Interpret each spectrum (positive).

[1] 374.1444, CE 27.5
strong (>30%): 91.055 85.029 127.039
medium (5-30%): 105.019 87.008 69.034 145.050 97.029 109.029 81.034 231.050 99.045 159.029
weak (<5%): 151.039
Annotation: Tentatively O=C(O)CC(=O)OCC1OC(OCc2ccccc2)C(O)C(O)C1O or a related isomer (C16H20O9, [M+NH4]+). Class: Organooxygen compounds. (p = 0.56).
Peak formulas, by exact mass: 231.050: C9H11O7+; 159.029: C6H7O5+; 151.039: C8H7O3+; 145.050: C6H9O4+; 127.039: C6H7O3+; 109.029: C6H5O2+; 105.019: C3H5O4+; 99.045: C5H7O2+; 97.029: C5H5O2+; 91.055: C7H7+; 87.008: C3H3O3+; 85.029: C4H5O2+; 81.034: C5H5O+; 69.034: C4H5O+
Possible structures for C16H20O9 [M+NH4]+ (probability): O=C(O)CC(=O)OCC1OC(OCc2ccccc2)C(O)C(O)C1O, p=56%; something else, p=44%

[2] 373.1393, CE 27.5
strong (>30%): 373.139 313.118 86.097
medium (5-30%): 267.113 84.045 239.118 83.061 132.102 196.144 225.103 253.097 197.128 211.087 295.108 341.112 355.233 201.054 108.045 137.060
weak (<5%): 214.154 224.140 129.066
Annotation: C19H21N2O6+; most likely C19H20N2O6 as [M+H]+. No structure assigned. (p = 0.80).
Peak formulas, by exact mass: 373.139: C19H21N2O6+ (precursor); 313.118: C17H17N2O4+; 295.108: C17H15N2O3+; 267.113: C16H15N2O2+; 253.097: C15H13N2O2+; 239.118: C15H15N2O+; 225.103: C14H13N2O+; 211.087: C13H11N2O+; 201.054: C12H9O3+; 137.060: C8H9O2+; 132.102: C6H14NO2+; 129.066: C5H9N2O2+; 108.045: C6H6NO+; 86.097: C5H12N+; 84.045: C4H6NO+; 83.061: C4H7N2+

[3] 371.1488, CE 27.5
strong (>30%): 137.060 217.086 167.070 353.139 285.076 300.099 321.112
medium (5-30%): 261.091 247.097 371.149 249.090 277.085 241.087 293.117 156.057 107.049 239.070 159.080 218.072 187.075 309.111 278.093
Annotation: Tentatively Medioresil, COc1cc(C2OCC3C(c4cc(OC)c(O)c(OC)c4)OCC23)ccc1O (C21H24O7, [M+H-H2O]+). (p = 0.53).
Peak formulas, by exact mass: 371.149: C21H23O6+ (precursor); 353.139: C21H21O5+; 321.112: C20H17O4+; 309.111: C19H17O4+; 300.099: C17H16O5+•; 293.117: C19H17O3+; 285.076: C16H13O5+; 278.093: C18H14O3+•; 277.085: C18H13O3+; 261.091: C18H13O2+; 249.090: C17H13O2+; 247.097: C14H15O4+; 239.070: C15H11O3+; 217.086: C13H13O3+; 187.075: C12H11O2+; 167.070: C9H11O3+; 159.080: C11H11O+; 156.057: C11H8O+•; 137.060: C8H9O2+; 107.049: C7H7O+
Possible structures for C21H24O7 [M+H-H2O]+ (probability): Medioresil, COc1cc(C2OCC3C(c4cc(OC)c(O)c(OC)c4)OCC23)ccc1O, p=53%; something else, p=47%

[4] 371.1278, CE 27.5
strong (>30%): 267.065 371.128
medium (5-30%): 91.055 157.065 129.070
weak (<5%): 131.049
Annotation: Best ion formula, uncertain: C24H19O4+. (p = 0.81).
Peak formulas, by exact mass: 371.128: C24H19O4+ (precursor); 267.065: C16H11O4+; 157.065: C11H9O+; 131.049: C9H7O+; 129.070: C10H9+; 91.055: C7H7+

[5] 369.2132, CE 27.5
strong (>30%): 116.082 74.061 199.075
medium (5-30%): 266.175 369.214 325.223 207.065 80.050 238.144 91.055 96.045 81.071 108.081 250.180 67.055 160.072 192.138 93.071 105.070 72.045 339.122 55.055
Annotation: Best ion formula, uncertain: C17H29N4O5+. (p = 0.63).
Peak formulas, by exact mass: 369.214: C17H29N4O5+ (precursor); 325.223: C16H29N4O3+; 266.175: C15H24NO3+; 250.180: C15H24NO2+; 238.144: C13H20NO3+; 207.065: C11H11O4+; 199.075: C13H11O2+; 192.138: C12H18NO+; 160.072: C5H10N3O3+; 116.082: C4H10N3O+; 108.081: C7H10N+; 105.070: C8H9+; 96.045: C5H6NO+; 93.071: C7H9+; 91.055: C7H7+; 81.071: C6H9+; 80.050: C5H6N+; 74.061: C3H8NO+; 72.045: C3H6NO+; 67.055: C5H7+; 55.055: C4H7+

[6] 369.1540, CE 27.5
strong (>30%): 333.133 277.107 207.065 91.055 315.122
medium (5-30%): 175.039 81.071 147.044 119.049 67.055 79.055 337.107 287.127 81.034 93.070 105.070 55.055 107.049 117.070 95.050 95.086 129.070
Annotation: C18H25O8+; most likely C18H24O8 as [M+H]+. No structure assigned. (p = 0.80).
Peak formulas, by exact mass: 333.133: C18H21O6+; 315.122: C18H19O5+; 277.107: C15H17O5+; 207.065: C11H11O4+; 175.039: C10H7O3+; 147.044: C9H7O2+; 129.070: C10H9+; 119.049: C8H7O+; 117.070: C9H9+; 107.049: C7H7O+; 105.070: C8H9+; 95.086: C7H11+; 95.050: C6H7O+; 93.070: C7H9+; 91.055: C7H7+; 81.071: C6H9+; 81.034: C5H5O+; 79.055: C6H7+; 67.055: C5H7+; 55.055: C4H7+

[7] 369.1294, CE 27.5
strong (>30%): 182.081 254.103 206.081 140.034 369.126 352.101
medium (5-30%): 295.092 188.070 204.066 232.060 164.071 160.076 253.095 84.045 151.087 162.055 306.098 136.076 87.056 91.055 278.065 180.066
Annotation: Best ion formula, uncertain: C16H21N2O8+. (p = 0.57).
Peak formulas, by exact mass: 369.126: C16H21N2O8+ (precursor); 306.098: C15H16NO6+; 295.092: C13H15N2O6+; 278.065: C13H12NO6+; 254.103: C12H16NO5+; 253.095: C12H15NO5+•; 232.060: C12H10NO4+; 206.081: C11H12NO3+; 204.066: C11H10NO3+; 188.070: C11H10NO2+; 182.081: C9H12NO3+; 180.066: C9H10NO3+; 164.071: C9H10NO2+; 162.055: C9H8NO2+; 160.076: C10H10NO+; 151.087: C8H11N2O+; 140.034: C6H6NO3+; 136.076: C8H10NO+; 91.055: C7H7+; 87.056: C3H7N2O+; 84.045: C4H6NO+

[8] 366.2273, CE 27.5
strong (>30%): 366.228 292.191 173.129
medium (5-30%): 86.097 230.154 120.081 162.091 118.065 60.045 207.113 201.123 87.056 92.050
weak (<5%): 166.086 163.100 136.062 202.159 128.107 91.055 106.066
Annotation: C20H32NO5+; most likely C20H31NO5 as [M+H]+. No structure assigned. (p = 0.89).
Peak formulas, by exact mass: 366.228: C20H32NO5+ (precursor); 292.191: C17H26NO3+; 230.154: C15H20NO+; 202.159: C14H20N+; 166.086: C9H12NO2+; 162.091: C10H12NO+; 128.107: C7H14NO+; 120.081: C8H10N+; 118.065: C8H8N+; 106.066: C7H8N+; 92.050: C6H6N+; 91.055: C7H7+; 86.097: C5H12N+; 60.045: C2H6NO+

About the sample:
Source given for the study: Sesbania cannabina
Mass spectrometer: Q Exactive
Data set: Reference metabolome of Sesbania cannabina, several tissues, redundant spectra removed
